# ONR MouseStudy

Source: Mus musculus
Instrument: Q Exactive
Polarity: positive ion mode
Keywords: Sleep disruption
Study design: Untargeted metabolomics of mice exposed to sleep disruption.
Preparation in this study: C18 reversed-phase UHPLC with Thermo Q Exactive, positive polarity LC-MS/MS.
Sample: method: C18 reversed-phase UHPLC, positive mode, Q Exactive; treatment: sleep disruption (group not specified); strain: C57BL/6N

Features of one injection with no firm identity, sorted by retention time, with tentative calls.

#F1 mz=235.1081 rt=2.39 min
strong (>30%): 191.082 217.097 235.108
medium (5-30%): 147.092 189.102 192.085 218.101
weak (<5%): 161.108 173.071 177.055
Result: [M+H]+ of C12H14N2O3; best candidate, uncertain: 4-(2-hydroxyethyl)-6,7-dimethyl-1H-quinoxaline-2,3-dione, Cc1cc2[nH]c(=O)c(=O)n(CCO)c2cc1C.
Peaks:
- 147.092 = C9H11N2+ loss of C3H4O3
- 161.108 = C10H13N2+ loss of C2H2O3
- 173.071 = C10H9N2O+ loss of C2H6O2
- 189.102 = C11H13N2O+ loss of CH2O2
- 191.082 = C10H11N2O2+ loss of C2H4O
- 217.097 = C12H13N2O2+ loss of H2O
- 235.108 = C12H15N2O3+ (precursor)
Chance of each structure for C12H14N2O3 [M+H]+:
- 0.56 4-(2-hydroxyethyl)-6,7-dimethyl-1H-quinoxaline-2,3-dione, Cc1cc2[nH]c(=O)c(=O)n(CCO)c2cc1C
- 0.44 none of these

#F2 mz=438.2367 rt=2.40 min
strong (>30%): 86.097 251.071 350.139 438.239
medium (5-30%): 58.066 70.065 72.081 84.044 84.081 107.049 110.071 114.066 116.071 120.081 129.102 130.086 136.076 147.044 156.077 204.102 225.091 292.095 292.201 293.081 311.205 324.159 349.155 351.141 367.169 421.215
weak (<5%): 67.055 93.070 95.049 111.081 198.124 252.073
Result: C25H32N3O4+; most likely C25H31N3O4 as [M+H]+. No structure assigned. A better scan would help confirm this.
Peaks:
- 58.066 = C3H8N+
- 67.055 = C5H7+
- 70.065 = C4H8N+
- 72.081 = C4H10N+
- 84.044 = C4H6NO+
- 84.081 = C5H10N+
- 86.097 = C5H12N+
- 93.070 = C7H9+
- 95.049 = C6H7O+
- 107.049 = C7H7O+
- 110.071 = C5H8N3+
- 111.081 = C7H11O+
- 114.066 = C4H8N3O+
- 116.071 = C5H10NO2+
- 120.081 = C8H10N+
- 129.102 = C6H13N2O+
- 130.086 = C6H12NO2+
- 136.076 = C8H10NO+
- 147.044 = C9H7O2+
- 156.077 = C6H10N3O2+
- 198.124 = C9H16N3O2+
- 204.102 = C12H14NO2+
- 225.091 = C15H13O2+
- 251.071 = C16H11O3+
- 292.095 = C18H14NO3+
- 292.201 = C16H26N3O2+
- 293.081 = C18H13O4+
- 324.159 = C20H22NO3+
- 349.155 = C21H21N2O3+ loss of C4H11NO
- 350.139 = C21H20NO4+ loss of C4H12N2
- 421.215 = C25H29N2O4+ loss of NH3
- 438.239 = C25H32N3O4+ (precursor)
Chance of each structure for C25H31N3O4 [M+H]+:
- 0.15 Lunarine, O=C1CCC23C=CC(=O)NCCCCNCCCNC(=O)C=Cc4ccc(c2c4)OC3C1
- 0.12 Dicoumaroyl Spermidine, O=C(C=Cc1ccc(O)cc1)NCCCCNCCCNC(=O)C=Cc1ccc(O)cc1
- 0.03 O=C1CCC23C=CC(=O)NCCCNCCCCNC(=O)C=Cc4ccc(c2c4)OC3C1
- 0.70 none of these

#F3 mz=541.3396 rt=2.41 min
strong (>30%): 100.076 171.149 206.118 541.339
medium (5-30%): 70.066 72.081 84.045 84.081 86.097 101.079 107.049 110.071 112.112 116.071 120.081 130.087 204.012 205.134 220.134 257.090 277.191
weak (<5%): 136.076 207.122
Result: Tentative composition C30H45N4O5+.
Peaks:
- 70.066 = C4H8N+
- 72.081 = C4H10N+
- 84.045 = C4H6NO+
- 84.081 = C5H10N+
- 86.097 = C5H12N+
- 100.076 = C5H10NO+
- 107.049 = C7H7O+
- 110.071 = C5H8N3+
- 112.112 = C7H14N+
- 116.071 = C5H10NO2+
- 120.081 = C8H10N+
- 130.087 = C6H12NO2+
- 136.076 = C8H10NO+
- 171.149 = C9H19N2O+
- 205.134 = C12H17N2O+
- 206.118 = C12H16NO2+
- 220.134 = C13H18NO2+
- 257.090 = C9H13N4O5+
- 277.191 = C16H25N2O2+
- 541.339 = C30H45N4O5+ (precursor)
Chance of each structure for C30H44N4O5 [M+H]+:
- 0.11 CC(=O)NCCCNCCCCN(CCCNC(=O)CCc1ccc(O)cc1)C(=O)CCc1ccc(O)cc1 (in silico)
- 0.89 none of these

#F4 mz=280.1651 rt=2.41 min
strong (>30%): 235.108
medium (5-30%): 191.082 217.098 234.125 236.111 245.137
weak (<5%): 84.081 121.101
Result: Tentative composition C14H22N3O3+.
Peaks:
- 191.082 = C10H11N2O2+ loss of C4H11NO
- 217.098 = C12H13N2O2+ loss of C2H9NO
- 234.125 = C12H16N3O2+ loss of C2H6O
- 235.108 = C12H15N2O3+ loss of C2H7N

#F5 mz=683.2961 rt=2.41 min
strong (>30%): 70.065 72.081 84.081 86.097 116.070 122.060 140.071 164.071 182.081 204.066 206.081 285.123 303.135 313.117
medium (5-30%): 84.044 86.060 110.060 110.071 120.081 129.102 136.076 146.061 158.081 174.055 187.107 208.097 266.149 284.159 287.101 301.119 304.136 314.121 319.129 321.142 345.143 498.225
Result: Low-mass fragments fit 120.081 C8H10N+, 116.070 C5H10NO2+, 86.097 C5H12N+, 86.060 C4H8NO+, 84.081 C5H10N+, 84.044 C4H6NO+, 72.081 C4H10N+, 70.065 C4H8N+. No formula scored well. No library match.

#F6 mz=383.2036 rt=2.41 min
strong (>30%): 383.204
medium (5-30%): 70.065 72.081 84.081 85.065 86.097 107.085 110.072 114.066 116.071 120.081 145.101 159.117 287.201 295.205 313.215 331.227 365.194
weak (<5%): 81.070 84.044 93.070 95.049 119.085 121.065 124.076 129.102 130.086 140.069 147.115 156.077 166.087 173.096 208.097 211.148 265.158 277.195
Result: Mass differences fit H2O to 365.194. Low-mass fragments fit 159.117 C12H15+, 145.101 C11H13+, 120.081 C8H10N+, 119.085 C9H11+, 116.071 C5H10NO2+, 107.085 C8H11+, 93.070 C7H9+, 86.097 C5H12N+, 84.081 C5H10N+, 84.044 C4H6NO+, 81.070 C6H9+, 72.081 C4H10N+, 70.065 C4H8N+. No formula scored well. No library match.

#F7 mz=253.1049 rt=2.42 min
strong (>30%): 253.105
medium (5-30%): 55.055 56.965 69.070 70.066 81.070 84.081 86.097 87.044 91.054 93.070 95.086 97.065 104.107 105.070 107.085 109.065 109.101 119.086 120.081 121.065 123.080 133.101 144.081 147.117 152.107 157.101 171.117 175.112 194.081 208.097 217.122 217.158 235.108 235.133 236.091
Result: Low-mass fragments fit 147.117 C11H15+, 144.081 C10H10N+, 120.081 C8H10N+, 109.101 C8H13+, 107.085 C8H11+, 104.107 C5H14NO+, 95.086 C7H11+, 93.070 C7H9+, 91.054 C7H7+, 87.044 C4H7O2+, 86.097 C5H12N+, 84.081 C5H10N+, 81.070 C6H9+, 70.066 C4H8N+, 69.070 C5H9+, 55.055 C4H7+. No formula scored well. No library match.

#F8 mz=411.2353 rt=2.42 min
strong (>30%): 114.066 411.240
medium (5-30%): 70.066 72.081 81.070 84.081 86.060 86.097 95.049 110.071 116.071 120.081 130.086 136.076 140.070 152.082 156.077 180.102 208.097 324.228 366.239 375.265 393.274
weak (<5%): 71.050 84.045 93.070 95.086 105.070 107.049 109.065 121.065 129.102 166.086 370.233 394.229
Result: Low-mass fragments fit 120.081 C8H10N+, 116.071 C5H10NO2+, 86.097 C5H12N+, 86.060 C4H8NO+, 84.081 C5H10N+, 81.070 C6H9+, 72.081 C4H10N+, 70.066 C4H8N+. No formula scored well. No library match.

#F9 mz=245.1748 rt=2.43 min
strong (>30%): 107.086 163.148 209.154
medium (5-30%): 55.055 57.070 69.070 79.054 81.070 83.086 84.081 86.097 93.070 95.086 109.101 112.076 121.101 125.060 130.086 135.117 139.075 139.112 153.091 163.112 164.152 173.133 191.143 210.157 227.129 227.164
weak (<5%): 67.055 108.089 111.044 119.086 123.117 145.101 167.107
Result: Mass differences fit H2O to 227.164, 2 H2O to 209.154, 3 H2O to 191.143. Low-mass fragments fit 109.101 C8H13+, 95.086 C7H11+, 86.097 C5H12N+, 84.081 C5H10N+, 83.086 C6H11+, 81.070 C6H9+, 69.070 C5H9+, 57.070 C4H9+, 55.055 C4H7+. No formula scored well. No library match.

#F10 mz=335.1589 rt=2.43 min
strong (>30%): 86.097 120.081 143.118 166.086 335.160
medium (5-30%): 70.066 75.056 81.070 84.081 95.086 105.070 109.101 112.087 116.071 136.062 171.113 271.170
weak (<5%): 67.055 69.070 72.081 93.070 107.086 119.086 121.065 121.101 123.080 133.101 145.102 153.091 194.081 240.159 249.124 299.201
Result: C17H23N2O5+; most likely C17H22N2O5 as [M+H]+. No structure assigned. Class: Carboxylic acids and derivatives.
Peaks:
- 69.070 = C5H9+
- 70.066 = C4H8N+
- 72.081 = C4H10N+
- 75.056 = C2H7N2O+
- 81.070 = C6H9+
- 84.081 = C5H10N+
- 86.097 = C5H12N+
- 93.070 = C7H9+
- 95.086 = C7H11+
- 105.070 = C8H9+
- 107.086 = C8H11+
- 109.101 = C8H13+
- 116.071 = C5H10NO2+
- 119.086 = C9H11+
- 120.081 = C8H10N+
- 143.118 = C7H15N2O+
- 145.102 = C11H13+
- 153.091 = C9H13O2+
- 166.086 = C9H12NO2+
- 171.113 = C8H15N2O2+
- 194.081 = C10H12NO3+
- 335.160 = C17H23N2O5+ (precursor)

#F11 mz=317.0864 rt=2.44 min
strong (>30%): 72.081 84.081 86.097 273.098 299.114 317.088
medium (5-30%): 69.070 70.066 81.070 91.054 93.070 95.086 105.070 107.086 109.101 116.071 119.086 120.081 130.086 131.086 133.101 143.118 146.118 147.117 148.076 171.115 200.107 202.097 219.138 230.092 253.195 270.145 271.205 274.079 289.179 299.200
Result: Tentative composition C14H13N4O5+. The call may need more than this one scan.

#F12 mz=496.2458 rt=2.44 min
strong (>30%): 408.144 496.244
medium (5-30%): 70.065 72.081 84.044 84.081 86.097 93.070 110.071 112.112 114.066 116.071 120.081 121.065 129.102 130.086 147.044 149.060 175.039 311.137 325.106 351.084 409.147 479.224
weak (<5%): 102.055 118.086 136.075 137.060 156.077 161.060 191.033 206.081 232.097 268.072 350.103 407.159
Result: Tentative composition C27H34N3O6+.
Peaks:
- 70.065 = C4H8N+
- 72.081 = C4H10N+
- 84.044 = C4H6NO+
- 84.081 = C5H10N+
- 86.097 = C5H12N+
- 93.070 = C7H9+
- 102.055 = C4H8NO2+
- 110.071 = C5H8N3+
- 112.112 = C7H14N+
- 114.066 = C4H8N3O+
- 116.071 = C5H10NO2+
- 118.086 = C5H12NO2+
- 120.081 = C8H10N+
- 121.065 = C8H9O+
- 129.102 = C6H13N2O+
- 130.086 = C6H12NO2+
- 136.075 = C8H10NO+
- 137.060 = C8H9O2+
- 147.044 = C9H7O2+
- 149.060 = C9H9O2+
- 156.077 = C6H10N3O2+
- 161.060 = C10H9O2+
- 175.039 = C10H7O3+
- 191.033 = C10H7O4+
- 206.081 = C11H12NO3+
- 232.097 = C13H14NO3+
- 268.072 = C14H10N3O3+
- 325.106 = C19H17O5+
- 350.103 = C20H16NO5+
- 407.159 = C23H23N2O5+ loss of C4H11NO
- 408.144 = C23H22NO6+ loss of C4H12N2
- 496.244 = C27H34N3O6+ (precursor)
Chance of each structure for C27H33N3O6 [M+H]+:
- 0.09 COc1c2ccc(c1OC)Oc1cc(ccc1O)C=CC(=O)NCCCNCCCCNC(=O)C=C2
- 0.05 COc1cc2cc(OC)c1C=CC(=O)NCCCCNCCCNC(=O)C=Cc1ccc(O)c(c1)O2
- 0.04 COc1cc2ccc1Oc1cc(cc(OC)c1O)C=CC(=O)NCCCCNCCCNC(=O)C=C2 (in silico)
- 0.82 none of these

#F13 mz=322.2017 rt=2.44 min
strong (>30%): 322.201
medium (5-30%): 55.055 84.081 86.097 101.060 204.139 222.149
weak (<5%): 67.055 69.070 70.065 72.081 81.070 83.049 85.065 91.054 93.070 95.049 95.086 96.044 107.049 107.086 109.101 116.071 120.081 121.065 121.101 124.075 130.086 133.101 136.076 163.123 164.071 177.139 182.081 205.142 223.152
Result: Tentative composition C18H28NO4+.
Peaks:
- 55.055 = C4H7+
- 67.055 = C5H7+
- 69.070 = C5H9+
- 70.065 = C4H8N+
- 72.081 = C4H10N+
- 81.070 = C6H9+
- 83.049 = C5H7O+
- 84.081 = C5H10N+
- 85.065 = C5H9O+
- 86.097 = C5H12N+
- 91.054 = C7H7+
- 93.070 = C7H9+
- 95.049 = C6H7O+
- 95.086 = C7H11+
- 96.044 = C5H6NO+
- 101.060 = C5H9O2+
- 107.049 = C7H7O+
- 107.086 = C8H11+
- 109.101 = C8H13+
- 116.071 = C5H10NO2+
- 120.081 = C8H10N+
- 121.065 = C8H9O+
- 124.075 = C7H10NO+
- 130.086 = C6H12NO2+
- 136.076 = C8H10NO+
- 164.071 = C9H10NO2+
- 182.081 = C9H12NO3+
- 204.139 = C13H18NO+
- 222.149 = C13H20NO2+
- 322.201 = C18H28NO4+ (precursor)

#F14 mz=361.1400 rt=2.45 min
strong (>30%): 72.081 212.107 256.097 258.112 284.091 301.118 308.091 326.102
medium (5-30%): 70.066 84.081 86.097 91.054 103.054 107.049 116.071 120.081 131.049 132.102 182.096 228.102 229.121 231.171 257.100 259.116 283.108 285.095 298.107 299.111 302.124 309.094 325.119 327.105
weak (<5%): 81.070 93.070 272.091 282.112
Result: Tentative composition C18H21N2O6+. The call may need more than this one scan.
Peaks:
- 70.066 = C4H8N+
- 72.081 = C4H10N+
- 81.070 = C6H9+
- 84.081 = C5H10N+
- 86.097 = C5H12N+
- 91.054 = C7H7+
- 93.070 = C7H9+
- 103.054 = C8H7+
- 107.049 = C7H7O+
- 116.071 = C5H10NO2+
- 120.081 = C8H10N+
- 131.049 = C9H7O+
- 132.102 = C6H14NO2+
- 182.096 = C13H12N+
- 212.107 = C14H14NO+
- 228.102 = C14H14NO2+
- 256.097 = C15H14NO3+
- 258.112 = C15H16NO3+
- 272.091 = C15H14NO4+ loss of C3H7NO2
- 282.112 = C17H16NO3+ loss of CH5NO3
- 283.108 = C16H15N2O3+ loss of C2H6O3
- 284.091 = C16H14NO4+ loss of C2H7NO2
- 298.107 = C17H16NO4+ loss of CH5NO2
- 301.118 = C16H17N2O4+ loss of C2H4O2
- 308.091 = C18H14NO4+ loss of 2 H2O + NH3
- 325.119 = C18H17N2O4+ loss of 2 H2O
- 326.102 = C18H16NO5+ loss of H2O + NH3

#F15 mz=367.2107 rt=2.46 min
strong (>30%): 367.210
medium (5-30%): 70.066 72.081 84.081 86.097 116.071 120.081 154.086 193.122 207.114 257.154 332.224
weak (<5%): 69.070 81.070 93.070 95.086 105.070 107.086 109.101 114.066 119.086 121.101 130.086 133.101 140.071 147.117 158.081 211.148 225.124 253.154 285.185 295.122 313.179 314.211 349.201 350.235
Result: Mass differences fit H2O to 349.201, 3 H2O to 313.179. Low-mass fragments fit 147.117 C11H15+, 120.081 C8H10N+, 119.086 C9H11+, 116.071 C5H10NO2+, 109.101 C8H13+, 107.086 C8H11+, 105.070 C8H9+, 95.086 C7H11+, 93.070 C7H9+, 86.097 C5H12N+, 84.081 C5H10N+, 81.070 C6H9+, 72.081 C4H10N+, 70.066 C4H8N+, 69.070 C5H9+. Formula candidates: C21H27N4O2+, score 0.25. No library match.

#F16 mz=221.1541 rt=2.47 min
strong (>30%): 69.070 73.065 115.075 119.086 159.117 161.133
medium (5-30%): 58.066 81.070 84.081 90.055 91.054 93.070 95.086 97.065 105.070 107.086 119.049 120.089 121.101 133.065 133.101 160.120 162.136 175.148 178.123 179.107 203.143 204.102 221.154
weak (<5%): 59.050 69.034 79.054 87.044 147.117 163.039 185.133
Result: C14H21O2+; most likely C14H20O2 as [M+H]+. No structure assigned.
Peaks:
- 59.050 = C3H7O+
- 69.070 = C5H9+
- 73.065 = C4H9O+
- 79.054 = C6H7+
- 81.070 = C6H9+
- 87.044 = C4H7O2+
- 91.054 = C7H7+
- 93.070 = C7H9+
- 95.086 = C7H11+
- 97.065 = C6H9O+
- 105.070 = C8H9+
- 107.086 = C8H11+
- 115.075 = C6H11O2+
- 119.049 = C8H7O+
- 119.086 = C9H11+
- 133.065 = C9H9O+ loss of C5H12O
- 147.117 = C11H15+ loss of C3H6O2
- 159.117 = C12H15+ loss of C2H6O2
- 161.133 = C12H17+ loss of C2H4O2
- 175.148 = C13H19+ loss of CH2O2
- 179.107 = C11H15O2+ loss of C3H6
- 185.133 = C14H17+ loss of 2 H2O
- 203.143 = C14H19O+ loss of H2O
- 221.154 = C14H21O2+ (precursor)
